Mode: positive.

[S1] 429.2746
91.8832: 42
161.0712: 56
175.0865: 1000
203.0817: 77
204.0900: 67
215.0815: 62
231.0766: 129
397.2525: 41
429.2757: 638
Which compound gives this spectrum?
Candidate ion formulas, none certain: C25H37N2O4+ (score 0.41, explains 77%). Retention 65.1 min.

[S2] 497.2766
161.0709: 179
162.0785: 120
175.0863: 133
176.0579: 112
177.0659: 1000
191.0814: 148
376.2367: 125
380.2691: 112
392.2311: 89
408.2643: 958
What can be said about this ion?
Ion formula probably C27H37N4O5+. This ion alone may not settle the call. Retention 65.1 min.
Peak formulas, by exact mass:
161.0709 C9H9N2O+
162.0785 C9H10N2O+•
175.0863 C10H11N2O+
176.0579 C9H8N2O2+•
177.0659 C9H9N2O2+
191.0814 C10H11N2O2+
376.2367 C21H32N2O4+•
380.2691 C24H34N3O+
408.2643 C25H34N3O2+

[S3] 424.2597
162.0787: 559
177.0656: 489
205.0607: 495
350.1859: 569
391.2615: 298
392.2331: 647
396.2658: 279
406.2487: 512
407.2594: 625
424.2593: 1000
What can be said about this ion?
Ion formula probably C25H34N3O3+. This ion alone may not settle the call. Retention 65.1 min.
Peak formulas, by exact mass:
162.0787 C9H10N2O+•
177.0656 C9H9N2O2+
205.0607 C10H9N2O3+
350.1859 C21H24N3O2+
392.2331 C24H30N3O2+
396.2658 C24H34N3O2+
406.2487 C25H32N3O2+
407.2594 C25H33N3O2+•
424.2593 precursor

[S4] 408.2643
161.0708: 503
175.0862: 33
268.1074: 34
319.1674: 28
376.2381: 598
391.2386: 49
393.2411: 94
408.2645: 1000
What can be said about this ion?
Ion formula probably C25H34N3O2+. This scan alone may not settle the call. Retention 65.1 min.
Structure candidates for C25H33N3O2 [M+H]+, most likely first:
Premarineosin A, COC1=CC(c2ccc[nH]2)=NC12OC(C)CC1CCCCCCCc3ccc([nH]3)C12 0.23
COC1=CC(c2ccc[nH]2)=NC1=Cc1ccc(CCCCCCCCCC(C)=O)[nH]1 0.04
none of these 0.73
Peak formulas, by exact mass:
161.0708 C9H9N2O+
175.0862 C10H11N2O+
268.1074 C15H14N3O2+
376.2381 C24H30N3O+
391.2386 C25H31N2O2+
393.2411 C24H31N3O2+•
408.2645 precursor

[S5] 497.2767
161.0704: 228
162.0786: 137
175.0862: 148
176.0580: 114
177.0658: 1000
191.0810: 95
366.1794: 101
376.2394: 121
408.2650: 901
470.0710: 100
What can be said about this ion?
Ion formula probably C27H37N4O5+. This ion alone may not settle the call. Retention 65.2 min.
Peak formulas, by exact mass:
161.0704 C9H9N2O+
162.0786 C9H10N2O+•
175.0862 C10H11N2O+
176.0580 C9H8N2O2+•
177.0658 C9H9N2O2+
191.0810 C10H11N2O2+
376.2394 C24H30N3O+
408.2650 C25H34N3O2+

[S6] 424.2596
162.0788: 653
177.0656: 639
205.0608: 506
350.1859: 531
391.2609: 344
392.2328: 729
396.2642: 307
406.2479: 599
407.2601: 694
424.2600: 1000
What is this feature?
Ion formula probably C25H34N3O3+. This ion alone may not settle the call. Retention 65.1 min.
Peak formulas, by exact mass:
162.0788 C9H10N2O+•
177.0656 C9H9N2O2+
205.0608 C10H9N2O3+
350.1859 C21H24N3O2+
392.2328 C24H30N3O2+
396.2642 C24H34N3O2+
406.2479 C25H32N3O2+
424.2600 precursor

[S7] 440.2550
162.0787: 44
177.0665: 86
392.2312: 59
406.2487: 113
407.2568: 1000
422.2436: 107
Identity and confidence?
Neutral losses: H2O to 422.2436. Candidate ion formulas, none certain: C25H34N3O4+ (score 0.89, explains 80%). Top candidate: [M+H]+ of C25H33N3O4. Assuming C25H34N3O4+: fragments: 422.2436 C25H32N3O3+, 177.0665 C9H9N2O2+. Retention 65.1 min.

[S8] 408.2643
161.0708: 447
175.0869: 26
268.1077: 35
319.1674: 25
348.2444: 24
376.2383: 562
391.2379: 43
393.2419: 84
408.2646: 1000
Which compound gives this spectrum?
Ion formula probably C25H34N3O2+. This scan alone may not settle the call. Retention 65.1 min.
Structure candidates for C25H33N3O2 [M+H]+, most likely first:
Premarineosin A, COC1=CC(c2ccc[nH]2)=NC12OC(C)CC1CCCCCCCc3ccc([nH]3)C12 0.23
COC1=CC(c2ccc[nH]2)=NC1=Cc1ccc(CCCCCCCCCC(C)=O)[nH]1 0.04
none of these 0.73
Peak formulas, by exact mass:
161.0708 C9H9N2O+
175.0869 C10H11N2O+
268.1077 C15H14N3O2+
348.2444 C23H30N3+
376.2383 C24H30N3O+
391.2379 C25H31N2O2+
393.2419 C24H31N3O2+•
408.2646 precursor

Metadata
Organism or sample type: Streptomyces coelicolor
Instrument: Diones UltiMate 3000
Preparation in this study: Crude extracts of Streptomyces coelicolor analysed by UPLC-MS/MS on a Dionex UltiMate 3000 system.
Data set: Streptomyces data August 2019
